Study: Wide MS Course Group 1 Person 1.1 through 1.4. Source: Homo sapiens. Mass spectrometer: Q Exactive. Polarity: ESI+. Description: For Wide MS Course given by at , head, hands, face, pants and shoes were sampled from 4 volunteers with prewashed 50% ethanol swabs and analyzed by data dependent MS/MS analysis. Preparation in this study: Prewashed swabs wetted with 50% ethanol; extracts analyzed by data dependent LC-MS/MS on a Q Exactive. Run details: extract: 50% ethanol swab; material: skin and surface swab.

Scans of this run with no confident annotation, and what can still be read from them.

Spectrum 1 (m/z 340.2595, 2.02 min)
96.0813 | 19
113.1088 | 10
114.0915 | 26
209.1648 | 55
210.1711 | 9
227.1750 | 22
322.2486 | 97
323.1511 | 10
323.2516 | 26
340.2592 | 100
Ion C18H34N3O3+, likely [M+H]+ of C18H33N3O3; structure open. A better scan would help confirm this.
Assigned peaks: 340.2592 C18H34N3O3+ (precursor) | 322.2486 C18H32N3O2+ loss of H2O | 227.1750 C12H23N2O2+ | 209.1648 C12H21N2O+ | 114.0915 C6H12NO+ | 96.0813 C6H10N+
Candidates, with the chance of each: O=C1CCCCCNC(=O)CCCCCNC(=O)CCCCCN1 as [M+H]+ 0.38 | 6-[6-(6-aminohexanoylamino)hexanoylamino]hexanoic acid, NCCCCCC(=O)NCCCCCC(=O)NCCCCCC(=O)O as [M+H-H2O]+ 0.07 | not listed 0.55

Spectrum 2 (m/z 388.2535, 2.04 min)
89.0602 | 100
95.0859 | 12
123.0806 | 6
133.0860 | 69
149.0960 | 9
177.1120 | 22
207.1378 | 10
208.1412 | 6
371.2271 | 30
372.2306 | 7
[M+NH4]+ of C16H34O9, probably Octaethylene glycol, OCCOCCOCCOCCOCCOCCOCCOCCO. Likely class: Organooxygen compounds.
Assigned peaks: 371.2271 C16H35O9+ loss of NH3 | 207.1378 C13H19O2+ | 177.1120 C8H17O4+ (*CCOCCOCCOCCO) | 149.0960 C10H13O+ | 133.0860 C6H13O3+ (*CCOCCOCCO) | 95.0859 C7H11+ | 89.0602 C4H9O2+ (*CCOCCO)
Candidates for C16H34O9 [M+NH4]+, with the chance of each: Octaethylene glycol, OCCOCCOCCOCCOCCOCCOCCOCCO 0.87 | not listed 0.13

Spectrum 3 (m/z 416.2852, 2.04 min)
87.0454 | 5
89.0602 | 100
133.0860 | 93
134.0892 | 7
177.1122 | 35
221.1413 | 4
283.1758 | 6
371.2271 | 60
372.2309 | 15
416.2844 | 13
Ion C18H42NO9+, likely [M+NH4]+ of C18H38O9; structure open.
Assigned peaks: 416.2844 C18H42NO9+ (precursor) | 371.2271 C16H35O9+ loss of C2H7N | 283.1758 C12H27O7+ | 177.1122 C8H17O4+ | 133.0860 C6H13O3+ | 89.0602 C4H9O2+
Candidates for C18H38O9 [M+NH4]+, with the chance of each: 3,6,9,12,15,18,21,24-octaoxahexacosan-1-ol, CCOCCOCCOCCOCCOCCOCCOCCOCCO 0.41 | not listed 0.59

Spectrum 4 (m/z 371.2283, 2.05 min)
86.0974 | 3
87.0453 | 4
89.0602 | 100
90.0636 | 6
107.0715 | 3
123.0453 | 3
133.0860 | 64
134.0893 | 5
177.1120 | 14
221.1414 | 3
Best ion formula, uncertain: C16H35O9+. This ion alone may not settle the call.
Assigned peaks: 177.1120 C8H17O4+ | 133.0860 C6H13O3+ | 89.0602 C4H9O2+

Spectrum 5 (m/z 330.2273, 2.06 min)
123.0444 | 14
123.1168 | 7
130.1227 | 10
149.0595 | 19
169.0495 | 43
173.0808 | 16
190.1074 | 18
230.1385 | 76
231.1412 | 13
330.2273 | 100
Ion C17H32NO5+, likely [M+H]+ of C17H31NO5; structure open. A better scan would help confirm this.
Assigned peaks: 330.2273 C17H32NO5+ (precursor) | 230.1385 C11H20NO4+ | 190.1074 C8H16NO4+ | 173.0808 C8H13O4+ | 169.0495 C8H9O4+ | 149.0595 C9H9O2+ | 130.1227 C7H16NO+ | 123.1168 C9H15+ | 123.0444 C7H7O2+
Candidates for C17H31NO5 [M+H]+, with the chance of each: CCOC(=O)CCC(=O)OCCN1C(C)(C)CC(O)CC1(C)C (in silico) 0.11 | CCOC(=O)CCC(=O)OC(C)N1C(C)(C)CC(O)CC1(C)C 0.06 | not listed 0.83

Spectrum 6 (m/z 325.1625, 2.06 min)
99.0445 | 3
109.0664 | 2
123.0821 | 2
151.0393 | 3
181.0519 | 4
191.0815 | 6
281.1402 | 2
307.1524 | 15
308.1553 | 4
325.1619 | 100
Best ion formula, uncertain: C15H26NaO6+. A better scan would help confirm this.

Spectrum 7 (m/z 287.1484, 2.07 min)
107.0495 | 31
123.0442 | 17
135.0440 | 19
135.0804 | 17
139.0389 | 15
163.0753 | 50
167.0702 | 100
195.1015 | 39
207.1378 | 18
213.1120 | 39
Ion C14H23O6+, likely [M+H]+ of C14H22O6; structure open.
Assigned peaks: 213.1120 C11H17O4+ loss of C3H6O2 | 207.1378 C13H19O2+ loss of CH4O4 | 195.1015 C11H15O3+ loss of C3H8O3 | 167.0702 C9H11O3+ | 139.0389 C7H7O3+ | 135.0440 C8H7O2+ | 123.0442 C7H7O2+ | 107.0495 C7H7O+
Candidates for C14H22O6 [M+H]+, with the chance of each: COc1cc(CCCO)cc(OC)c1OC(CO)CO 0.14 | not listed 0.86

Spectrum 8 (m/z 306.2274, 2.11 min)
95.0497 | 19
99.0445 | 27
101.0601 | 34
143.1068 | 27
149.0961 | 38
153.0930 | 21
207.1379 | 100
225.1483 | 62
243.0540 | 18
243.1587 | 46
Ion C15H32NO5+, likely [M+NH4]+ of C15H28O5; structure open. A better scan would help confirm this.
Assigned peaks: 243.1587 C13H23O4+ loss of C2H9NO | 225.1483 C13H21O3+ loss of C2H11NO2 | 207.1379 C13H19O2+ loss of C2H13NO3 | 149.0961 C10H13O+ | 143.1068 C8H15O2+ | 101.0601 C5H9O2+ | 99.0445 C5H7O2+ | 95.0497 C6H7O+

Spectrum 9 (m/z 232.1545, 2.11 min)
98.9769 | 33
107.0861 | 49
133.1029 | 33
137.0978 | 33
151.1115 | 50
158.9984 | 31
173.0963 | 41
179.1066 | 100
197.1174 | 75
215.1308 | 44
Ion formula C11H22NO4+; adduct and structure open. A better scan would help confirm this.

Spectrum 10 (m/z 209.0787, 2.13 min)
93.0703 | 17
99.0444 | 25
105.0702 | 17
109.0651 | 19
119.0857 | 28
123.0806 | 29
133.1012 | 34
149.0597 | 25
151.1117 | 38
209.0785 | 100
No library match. No confident formula. By mass alone: 109.0651 C7H9O+, 99.0444 C5H7O2+, 93.0703 C7H9+.

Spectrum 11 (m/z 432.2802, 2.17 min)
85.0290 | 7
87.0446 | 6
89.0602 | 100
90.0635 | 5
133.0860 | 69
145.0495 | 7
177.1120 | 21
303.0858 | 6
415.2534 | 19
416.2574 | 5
[M+NH4]+ of C18H38O10, probably Nonaethylene glycol, OCCOCCOCCOCCOCCOCCOCCOCCOCCO.
Assigned peaks: 415.2534 C18H39O10+ loss of NH3 | 177.1120 C8H17O4+ (*CCOCCOCCOCCO) | 145.0495 C6H9O4+ | 133.0860 C6H13O3+ (*CCOCCOCCO) | 89.0602 C4H9O2+ (*CCOCCO) | 87.0446 C4H7O2+ | 85.0290 C4H5O2+
Candidates for C18H38O10 [M+NH4]+, with the chance of each: Nonaethylene glycol, OCCOCCOCCOCCOCCOCCOCCOCCOCCO 0.86 | not listed 0.14

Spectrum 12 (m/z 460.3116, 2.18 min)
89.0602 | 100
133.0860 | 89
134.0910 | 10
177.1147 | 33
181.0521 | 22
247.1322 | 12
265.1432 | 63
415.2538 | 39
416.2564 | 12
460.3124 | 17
Best ion formula, uncertain: C20H46NO10+.
Assigned peaks: 460.3124 C20H46NO10+ (precursor) | 415.2538 C18H39O10+ loss of C2H7N | 247.1322 C15H19O3+ | 177.1147 C11H15NO+• | 133.0860 C6H13O3+ | 89.0602 C4H9O2+

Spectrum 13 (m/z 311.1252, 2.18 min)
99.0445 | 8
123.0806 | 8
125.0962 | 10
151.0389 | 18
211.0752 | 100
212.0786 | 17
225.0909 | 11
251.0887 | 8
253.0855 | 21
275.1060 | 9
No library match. No confident formula. By mass alone: 99.0445 C5H7O2+.

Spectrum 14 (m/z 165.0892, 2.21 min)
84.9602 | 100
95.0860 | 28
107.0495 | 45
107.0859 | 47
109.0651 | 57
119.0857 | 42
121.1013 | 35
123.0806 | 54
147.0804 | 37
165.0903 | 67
Ion formula C10H13O2+; adduct and structure open.
Assigned peaks: 165.0903 C10H13O2+ (precursor) | 147.0804 C10H11O+ loss of H2O | 119.0857 C9H11+ loss of CH2O2 | 109.0651 C7H9O+ loss of C3H4O | 107.0859 C8H11+ loss of C2H2O2 | 107.0495 C7H7O+ loss of C3H6O | 95.0860 C7H11+ loss of C3H2O2

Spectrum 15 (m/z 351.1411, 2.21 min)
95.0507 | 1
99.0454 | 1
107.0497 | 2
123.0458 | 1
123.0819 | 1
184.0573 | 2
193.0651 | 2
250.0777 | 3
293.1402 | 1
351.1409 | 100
Best ion formula, uncertain: C16H24NaO7+.
